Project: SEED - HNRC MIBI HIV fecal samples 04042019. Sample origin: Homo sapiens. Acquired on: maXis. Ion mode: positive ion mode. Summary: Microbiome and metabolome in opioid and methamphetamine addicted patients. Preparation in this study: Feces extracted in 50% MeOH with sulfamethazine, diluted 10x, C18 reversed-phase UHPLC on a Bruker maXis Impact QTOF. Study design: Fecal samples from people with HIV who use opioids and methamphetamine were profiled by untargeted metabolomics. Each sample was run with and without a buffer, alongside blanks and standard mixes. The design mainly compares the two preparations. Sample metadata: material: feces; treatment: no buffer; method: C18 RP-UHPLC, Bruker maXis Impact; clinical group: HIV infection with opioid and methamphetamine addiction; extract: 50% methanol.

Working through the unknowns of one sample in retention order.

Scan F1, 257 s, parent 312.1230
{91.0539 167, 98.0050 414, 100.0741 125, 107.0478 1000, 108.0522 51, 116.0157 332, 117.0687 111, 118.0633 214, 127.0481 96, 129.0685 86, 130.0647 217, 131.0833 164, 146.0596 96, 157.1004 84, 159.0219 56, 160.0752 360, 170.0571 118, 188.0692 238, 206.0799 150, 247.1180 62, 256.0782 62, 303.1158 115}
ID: Low-mass fragments fit 157.1004 C12H13+, 130.0647 C9H8N+, 91.0539 C7H7+. Possible markers: 130.0647 (indole methylene), 91.0539 (benzyl or tropylium). Candidate ion formulas, none certain: C15H22NO4S+ (92% of fragment height).

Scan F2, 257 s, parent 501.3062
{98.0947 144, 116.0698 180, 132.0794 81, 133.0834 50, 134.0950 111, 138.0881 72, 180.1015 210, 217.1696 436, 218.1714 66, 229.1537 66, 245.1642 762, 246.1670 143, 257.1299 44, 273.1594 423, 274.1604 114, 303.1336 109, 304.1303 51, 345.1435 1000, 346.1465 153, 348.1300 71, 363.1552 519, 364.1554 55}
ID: Low-mass fragments fit 116.0698 C5H10NO2+, 98.0947 C6H12N+.

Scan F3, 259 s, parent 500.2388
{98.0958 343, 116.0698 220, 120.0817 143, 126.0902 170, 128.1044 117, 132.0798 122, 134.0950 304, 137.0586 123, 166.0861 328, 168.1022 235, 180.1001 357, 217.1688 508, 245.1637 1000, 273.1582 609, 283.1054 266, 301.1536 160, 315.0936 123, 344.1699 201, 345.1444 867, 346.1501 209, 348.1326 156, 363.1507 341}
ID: Low-mass fragments fit 132.0798 C9H10N+, 116.0698 C5H10NO2+, 98.0958 C6H12N+.

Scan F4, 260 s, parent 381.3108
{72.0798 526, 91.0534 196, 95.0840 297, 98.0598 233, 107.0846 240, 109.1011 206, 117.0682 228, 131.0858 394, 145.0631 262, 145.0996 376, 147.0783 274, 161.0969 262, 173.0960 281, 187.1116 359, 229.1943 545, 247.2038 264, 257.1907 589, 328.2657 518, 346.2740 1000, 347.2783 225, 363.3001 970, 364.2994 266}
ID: Best ion formula, uncertain: C22H41N2O3+. (p = 0.69).
Peak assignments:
- 72.0798: C4H10N+
- 91.0534: C7H7+
- 95.0840: C7H11+
- 98.0598: C5H8NO+
- 107.0846: C8H11+
- 109.1011: C8H13+
- 117.0682: C9H9+
- 131.0858: C10H11+
- 145.0631: C10H9O+
- 145.0996: C11H13+
- 147.0783: C10H11O+
- 173.0960: C12H13O+
- 187.1116: C13H15O+
- 247.2038: C17H27O+
- 346.2740: C22H36NO2+ (H2O + NH3 lost)
- 363.3001: C22H39N2O2+ (H2O lost)

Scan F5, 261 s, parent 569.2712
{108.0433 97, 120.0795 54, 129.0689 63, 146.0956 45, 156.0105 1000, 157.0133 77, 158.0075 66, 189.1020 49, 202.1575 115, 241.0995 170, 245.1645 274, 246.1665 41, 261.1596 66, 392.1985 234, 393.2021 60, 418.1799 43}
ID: Neutral losses: C12H20O10 to 245.1645. Low-mass fragments fit 129.0689 C10H9+.

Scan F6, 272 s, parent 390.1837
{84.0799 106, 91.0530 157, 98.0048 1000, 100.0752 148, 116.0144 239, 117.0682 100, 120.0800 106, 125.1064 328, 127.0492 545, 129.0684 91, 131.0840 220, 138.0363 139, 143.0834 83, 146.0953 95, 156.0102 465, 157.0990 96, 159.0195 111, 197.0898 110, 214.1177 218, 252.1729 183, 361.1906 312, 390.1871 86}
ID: Best ion formula, uncertain: C20H28N3O3S+. Another ion of the same compound would help confirm this. (p = 0.83).
Peak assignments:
- 84.0799: C5H10N+
- 91.0530: C7H7+
- 98.0048: C4H4NS+
- 100.0752: C5H10NO+
- 116.0144: C4H6NOS+
- 117.0682: C9H9+
- 120.0800: C8H10N+
- 125.1064: C7H13N2+
- 127.0492: C5H7N2O2+
- 129.0684: C10H9+
- 131.0840: C10H11+
- 138.0363: C7H8NS+
- 143.0834: C11H11+
- 146.0953: C10H12N+
- 156.0102: C6H6NO2S+
- 157.0990: C12H13+
- 159.0195: C5H7N2O2S+
- 197.0898: C9H13N2O3+
- 214.1177: C9H16N3O3+

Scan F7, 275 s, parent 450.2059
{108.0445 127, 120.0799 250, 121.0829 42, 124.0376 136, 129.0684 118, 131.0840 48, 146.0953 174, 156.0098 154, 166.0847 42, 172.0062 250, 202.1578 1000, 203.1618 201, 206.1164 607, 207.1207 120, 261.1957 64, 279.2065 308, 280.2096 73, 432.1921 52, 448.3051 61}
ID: Low-mass fragments fit 146.0953 C10H12N+, 120.0799 C8H10N+. Possible markers: 120.0799 (phenylalanine immonium). Candidate ion formulas, none certain: C18H32N3O10+ (92% of fragment height).

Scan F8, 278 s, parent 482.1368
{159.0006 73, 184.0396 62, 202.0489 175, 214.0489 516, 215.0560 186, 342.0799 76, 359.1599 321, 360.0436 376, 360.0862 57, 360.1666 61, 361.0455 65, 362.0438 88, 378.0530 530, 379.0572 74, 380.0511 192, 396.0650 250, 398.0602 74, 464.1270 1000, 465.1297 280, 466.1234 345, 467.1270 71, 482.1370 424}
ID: Neutral losses: H2O to 464.1270. Candidate ion formulas, none certain: C20H24N3O11+ (88% of fragment height).

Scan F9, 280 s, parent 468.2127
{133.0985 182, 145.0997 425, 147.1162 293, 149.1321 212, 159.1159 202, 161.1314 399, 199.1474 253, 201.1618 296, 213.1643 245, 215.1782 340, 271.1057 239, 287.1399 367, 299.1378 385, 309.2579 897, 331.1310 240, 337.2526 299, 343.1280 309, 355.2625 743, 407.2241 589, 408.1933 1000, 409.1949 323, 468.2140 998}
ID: Best ion formula, uncertain: C25H30N3O6+. This scan alone may not settle the call. (p = 0.73).
Peak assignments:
- 133.0985: C10H13+
- 145.0997: C11H13+
- 147.1162: C11H15+
- 149.1321: C11H17+
- 159.1159: C12H15+
- 161.1314: C12H17+
- 199.1474: C15H19+
- 201.1618: C15H21+
- 215.1782: C16H23+
- 271.1057: C15H15N2O3+
- 287.1399: C21H19O+
- 331.1310: C22H19O3+
- 468.2140: C25H30N3O6+ precursor

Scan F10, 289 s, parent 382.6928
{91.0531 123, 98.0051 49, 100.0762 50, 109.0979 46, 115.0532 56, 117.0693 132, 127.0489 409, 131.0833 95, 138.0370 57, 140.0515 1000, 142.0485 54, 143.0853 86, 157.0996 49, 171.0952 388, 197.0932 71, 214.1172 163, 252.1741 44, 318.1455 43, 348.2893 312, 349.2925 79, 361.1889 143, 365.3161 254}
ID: Low-mass fragments fit 143.0853 C11H11+, 117.0693 C9H9+, 115.0532 C9H7+.

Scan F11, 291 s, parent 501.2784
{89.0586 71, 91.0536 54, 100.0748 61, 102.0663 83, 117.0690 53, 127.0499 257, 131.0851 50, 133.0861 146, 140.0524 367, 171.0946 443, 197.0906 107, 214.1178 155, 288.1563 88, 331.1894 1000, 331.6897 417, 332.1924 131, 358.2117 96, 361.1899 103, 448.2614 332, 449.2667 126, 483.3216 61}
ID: Low-mass fragments fit 131.0851 C10H11+, 117.0690 C9H9+, 91.0536 C7H7+, 89.0586 C4H9O2+.

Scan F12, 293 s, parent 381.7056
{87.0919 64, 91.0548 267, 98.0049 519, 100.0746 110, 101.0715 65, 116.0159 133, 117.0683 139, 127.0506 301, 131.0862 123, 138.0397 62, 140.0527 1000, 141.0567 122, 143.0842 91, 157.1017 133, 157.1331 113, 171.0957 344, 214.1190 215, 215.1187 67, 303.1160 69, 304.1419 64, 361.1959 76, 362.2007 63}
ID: Low-mass fragments fit 101.0715 C4H9N2O+, 87.0919 C4H11N2+.

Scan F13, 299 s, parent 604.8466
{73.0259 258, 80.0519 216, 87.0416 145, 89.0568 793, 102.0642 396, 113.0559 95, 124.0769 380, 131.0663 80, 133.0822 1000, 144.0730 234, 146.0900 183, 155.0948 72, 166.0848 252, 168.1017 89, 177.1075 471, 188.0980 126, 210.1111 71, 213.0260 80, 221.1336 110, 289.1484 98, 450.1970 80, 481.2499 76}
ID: Low-mass fragments fit 146.0900 C5H12N3O2+, 102.0642 C3H8N3O+.

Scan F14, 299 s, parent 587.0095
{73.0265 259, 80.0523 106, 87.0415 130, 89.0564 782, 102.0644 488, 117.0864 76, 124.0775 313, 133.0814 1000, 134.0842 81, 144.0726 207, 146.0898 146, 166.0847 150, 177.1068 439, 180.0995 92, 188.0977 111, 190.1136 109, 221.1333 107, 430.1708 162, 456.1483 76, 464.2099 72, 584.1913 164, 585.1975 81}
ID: Low-mass fragments fit 146.0898 C5H12N3O2+, 73.0265 C3H5O2+.

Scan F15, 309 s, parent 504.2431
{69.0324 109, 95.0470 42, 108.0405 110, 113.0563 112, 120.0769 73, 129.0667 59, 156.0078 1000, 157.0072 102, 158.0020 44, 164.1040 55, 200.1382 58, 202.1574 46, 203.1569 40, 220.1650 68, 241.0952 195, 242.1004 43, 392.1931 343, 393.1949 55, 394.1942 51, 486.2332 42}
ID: Best ion formula, uncertain: C24H34N5O7+. The call may need more than this one scan. (p = 0.53).
Peak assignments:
- 69.0324: C4H5O+
- 200.1382: C9H18N3O2+
- 202.1574: C14H20N+
- 241.0952: C14H13N2O2+
- 394.1942: C19H28N3O6+
- 486.2332: C24H32N5O6+ (H2O lost)

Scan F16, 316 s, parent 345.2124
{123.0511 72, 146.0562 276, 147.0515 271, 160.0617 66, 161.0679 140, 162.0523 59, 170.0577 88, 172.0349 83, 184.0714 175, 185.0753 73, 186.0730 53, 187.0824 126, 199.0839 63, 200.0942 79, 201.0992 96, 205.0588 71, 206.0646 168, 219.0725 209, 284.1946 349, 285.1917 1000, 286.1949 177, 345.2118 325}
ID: Neutral losses: C2H4O2 to 285.1917. Candidate ion formulas, none certain: C15H29N4O5+ (93% of fragment height). Top candidate: [M+H]+ of C15H28N4O5. If C15H29N4O5+: assigned ions: 285.1917 C13H25N4O3+, 284.1946 C14H26N3O3+, 219.0725 C6H11N4O5+, 201.0992 C12H13N2O+, 199.0839 C12H11N2O+, 172.0349 C5H6N3O4+, 170.0577 C11H8NO+.

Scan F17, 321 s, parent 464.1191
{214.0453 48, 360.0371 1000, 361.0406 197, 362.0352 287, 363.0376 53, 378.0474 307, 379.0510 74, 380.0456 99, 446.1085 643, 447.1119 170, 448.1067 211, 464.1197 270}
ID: Neutral losses: H2O to 446.1085.

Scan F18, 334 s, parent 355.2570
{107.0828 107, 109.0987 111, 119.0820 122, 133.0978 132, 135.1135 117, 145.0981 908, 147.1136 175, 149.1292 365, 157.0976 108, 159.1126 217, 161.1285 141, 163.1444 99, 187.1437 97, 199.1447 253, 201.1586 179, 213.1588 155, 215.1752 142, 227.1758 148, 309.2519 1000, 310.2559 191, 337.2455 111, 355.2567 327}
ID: Neutral losses: H2O to 337.2455, CH2O2 to 309.2519. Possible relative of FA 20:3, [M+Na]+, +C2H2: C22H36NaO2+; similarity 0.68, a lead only.

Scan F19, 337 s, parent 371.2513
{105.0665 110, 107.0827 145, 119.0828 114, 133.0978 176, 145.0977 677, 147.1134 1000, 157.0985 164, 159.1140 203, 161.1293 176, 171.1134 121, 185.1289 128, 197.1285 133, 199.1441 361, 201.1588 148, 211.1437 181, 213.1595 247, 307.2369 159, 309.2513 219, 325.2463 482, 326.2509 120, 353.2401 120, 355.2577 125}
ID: Neutral losses: H2O to 353.2401, CH2O2 to 325.2463, CH2O2 + H2O to 307.2369.

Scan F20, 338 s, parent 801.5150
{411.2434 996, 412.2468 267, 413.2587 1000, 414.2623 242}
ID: Best ion formula, uncertain: C48H72NaO8+. What was isolated is the M+2 isotope of that ion.

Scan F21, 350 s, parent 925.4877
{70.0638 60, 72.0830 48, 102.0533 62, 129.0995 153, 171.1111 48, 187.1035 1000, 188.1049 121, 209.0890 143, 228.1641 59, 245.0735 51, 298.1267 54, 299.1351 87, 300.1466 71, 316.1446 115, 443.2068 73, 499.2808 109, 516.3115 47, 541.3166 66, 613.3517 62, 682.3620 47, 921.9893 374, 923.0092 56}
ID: Low-mass fragments fit 102.0533 C4H8NO2+, 70.0638 C4H8N+.

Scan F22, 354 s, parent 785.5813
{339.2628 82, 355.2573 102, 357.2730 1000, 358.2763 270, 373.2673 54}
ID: Best ion formula, uncertain: C48H81O8+. This scan alone may not settle the call. (p = 0.63).
Ranked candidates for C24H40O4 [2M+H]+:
- 0.30 Deoxycholic acid, CC(CCC(=O)O)C1CCC2C3CCC4CC(O)CCC4(C)C3CC(O)C12C
- 0.07 ChenoDeoxyCholic acid, CC(CCC(=O)O)C1CCC2C3C(O)CC4CC(O)CCC4(C)C3CCC12C
- 0.03 Hyodeoxycholic acid, CC(CCC(=O)O)C1CCC2C3CC(O)C4CC(O)CCC4(C)C3CCC12C
- 0.60 none of these
Peak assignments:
- 339.2628: C24H35O+
- 355.2573: C24H35O2+
- 357.2730: C24H37O2+
- 373.2673: C24H37O3+
